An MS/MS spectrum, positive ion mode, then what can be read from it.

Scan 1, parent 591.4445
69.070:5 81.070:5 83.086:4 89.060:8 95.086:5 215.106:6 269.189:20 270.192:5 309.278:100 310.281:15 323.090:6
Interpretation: By mass alone: 95.086 C7H11+, 89.060 C4H9O2+. Retention time: 58.1 min.

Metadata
Species: Aspergillus wentii
Mass spectrometer: Q Exactive
Data set: FAC-MS A terreus
MassIVE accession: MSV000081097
